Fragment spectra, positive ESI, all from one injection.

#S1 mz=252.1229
57.0703  8 "C4H9+ (loss of C9H9NO4)" | 81.0702  8 "C6H9+ (loss of C7H9NO4)" | 83.0857  6 "C6H11+ (loss of C7H7NO4)" | 109.1011  8 "C8H13+ (loss of C5H5NO4)" | 184.8892  7 | 195.1378  7 | 196.0604  94 "C9H10NO4+ (loss of C4H8)" | 210.0760  6 "C10H12NO4+ (loss of C3H6)" | 224.0915  87 "C11H14NO4+ (loss of C2H4)" | 252.1229  100 "C13H18NO4+ precursor"
-> Tentatively CCOC(=O)c1cc(C(=O)OCC)c(C)nc1C or a related isomer (C13H17NO4, [M+H]+). Class: Pyridines and derivatives. Estimated probability 0.52. Elutes at 2.5 min.
Structure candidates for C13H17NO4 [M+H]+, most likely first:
  0.40 CCOC(=O)c1cc(C(=O)OCC)c(C)nc1C
  0.08 diethyl 2-ethylpyridine-3,5-dicarboxylate, CCOC(=O)c1cnc(CC)c(C(=O)OCC)c1
  0.52 not listed

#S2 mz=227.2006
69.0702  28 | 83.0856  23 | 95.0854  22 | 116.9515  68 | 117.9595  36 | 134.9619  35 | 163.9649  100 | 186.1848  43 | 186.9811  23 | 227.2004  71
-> C14H27O2+; most likely C14H26O2 as [M+H]+. No structure assigned. Much of the strong signal is not assigned to this ion. Elutes at 2.6 min.

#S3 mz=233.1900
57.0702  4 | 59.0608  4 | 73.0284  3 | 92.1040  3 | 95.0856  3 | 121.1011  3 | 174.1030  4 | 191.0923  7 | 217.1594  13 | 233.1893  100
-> C16H25O+; most likely C16H24O as [M+H]+. No structure assigned. Elutes at 2.5 min.

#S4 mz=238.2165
57.0703  9 "C4H9+ (loss of C11H19NO)" | 69.0704  5 "C5H9+ (loss of C10H19NO)" | 89.0596  29 | 95.0855  8 "C7H11+ (loss of C8H17NO)" | 99.0439  7 | 109.1010  8 "C8H13+ (loss of C7H15NO)" | 121.1008  4 "C9H13+ (loss of C6H15NO)" | 126.0913  9 "C7H12NO+ (loss of C8H16)" | 133.0855  12 | 238.2163  100 "C15H28NO+ precursor"
-> Best ion formula, uncertain: C15H28NO+. This spectrum alone may not be enough to confirm it. Estimated probability 0.67. Elutes at 2.6 min.

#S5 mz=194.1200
58.0655  18 "C3H8N+ (loss of C8H8O2)" | 89.0597  19 | 95.0491  8 "C6H7O+ (loss of C5H9NO)" | 111.9683  22 | 112.9667  13 | 129.9790  12 | 135.0440  56 "C8H7O2+ (loss of C3H9N)" | 148.9770  8 | 167.0700  9 | 194.1171  100 "C11H16NO2+ precursor"
-> C11H16NO2+; most likely C11H15NO2 as [M+H]+. No structure assigned. Estimated probability 0.81. Elutes at 2.6 min.

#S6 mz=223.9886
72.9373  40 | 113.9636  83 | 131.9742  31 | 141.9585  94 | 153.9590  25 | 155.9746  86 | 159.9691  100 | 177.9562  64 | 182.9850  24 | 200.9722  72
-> Likely inorganic or metal-containing ion. Estimated probability 0.80. Elutes at 2.6 min.

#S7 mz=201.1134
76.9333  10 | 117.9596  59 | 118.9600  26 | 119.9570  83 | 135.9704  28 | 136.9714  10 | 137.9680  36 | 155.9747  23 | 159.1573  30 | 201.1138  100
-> Likely inorganic or metal-containing ion. Estimated probability 0.80. Elutes at 2.5 min.

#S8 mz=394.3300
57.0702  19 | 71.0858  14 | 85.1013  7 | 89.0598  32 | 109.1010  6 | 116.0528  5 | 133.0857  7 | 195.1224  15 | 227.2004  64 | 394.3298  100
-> No confident match or formula. Elutes at 2.6 min.

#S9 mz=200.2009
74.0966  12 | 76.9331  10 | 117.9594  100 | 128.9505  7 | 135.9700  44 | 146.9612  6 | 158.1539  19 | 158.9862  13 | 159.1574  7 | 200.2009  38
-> C12H26NO+; most likely C12H25NO as [M+H]+. No structure assigned. Much of the strong signal is not assigned to this ion. Elutes at 2.6 min.

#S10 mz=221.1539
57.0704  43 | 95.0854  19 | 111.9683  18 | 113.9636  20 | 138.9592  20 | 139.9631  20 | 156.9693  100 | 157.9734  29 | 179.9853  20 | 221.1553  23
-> Best ion formula, uncertain: C14H21O2+. Much of the strong signal is not assigned to this ion. Elutes at 2.6 min.

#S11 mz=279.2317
57.0704  51 "C4H9+" | 69.0701  19 "C5H9+" | 81.0700  73 "C6H9+ (loss of C12H22O2)" | 95.0854  70 "C7H11+ (loss of C11H20O2)" | 97.1014  16 "C7H13+ (loss of C11H18O2)" | 109.1011  52 "C8H13+ (loss of C10H18O2)" | 135.1169  19 "C10H15+ (loss of C8H16O2)" | 149.0233  100 | 219.0576  27 | 279.2310  67 "C18H31O2+ precursor"
-> Composition C18H31O2+; not identified further. Class: Fatty Acyls. Estimated probability 1.00. Elutes at 2.6 min.

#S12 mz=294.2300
57.0703  22 "C4H9+" | 59.0496  100 "C3H7O+" | 87.0441  15 "C4H7O2+" | 95.0855  13 "C7H11+ (loss of C7H21NO5)" | 115.1117  17 "C7H15O+ (loss of C7H17NO4)" | 115.9640  28 | 133.9745  10 | 173.1539  11 "C10H21O2+ (loss of C4H11NO3)" | 229.9563  11 | 247.9672  11
-> Best ion formula, uncertain: C14H32NO5+. Estimated probability 0.60. Elutes at 2.6 min.

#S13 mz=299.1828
57.0703  21 "C4H9+" | 67.0546  9 "C5H7+" | 69.0704  9 "C5H9+" | 81.0700  18 "C6H9+" | 95.0856  10 "C7H11+" | 109.1013  9 "C8H13+ (loss of C6H15NaO5)" | 123.1168  10 "C9H15+ (loss of C5H13NaO5)" | 235.8961  10 | 282.2787  19 | 299.1811  100 "C14H28NaO5+ precursor"
-> Best ion formula, uncertain: C14H28NaO5+. This ion alone may not settle the call. Estimated probability 0.77. Elutes at 2.6 min.

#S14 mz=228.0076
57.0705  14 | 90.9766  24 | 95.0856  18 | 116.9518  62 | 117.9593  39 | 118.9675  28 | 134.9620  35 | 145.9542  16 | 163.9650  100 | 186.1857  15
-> Likely inorganic or metal-containing ion. Estimated probability 0.80. Elutes at 2.5 min.

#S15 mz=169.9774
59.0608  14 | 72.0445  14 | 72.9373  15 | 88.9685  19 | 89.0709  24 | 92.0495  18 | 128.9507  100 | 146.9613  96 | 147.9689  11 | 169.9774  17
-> Likely inorganic or metal-containing ion. Estimated probability 0.80. Elutes at 2.6 min.

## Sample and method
Instrument: Q Exactive
Study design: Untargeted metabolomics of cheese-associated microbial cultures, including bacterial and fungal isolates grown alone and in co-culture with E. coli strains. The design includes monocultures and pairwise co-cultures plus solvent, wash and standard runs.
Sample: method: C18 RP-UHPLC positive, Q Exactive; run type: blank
Title: cheese cultures - Jan 2018
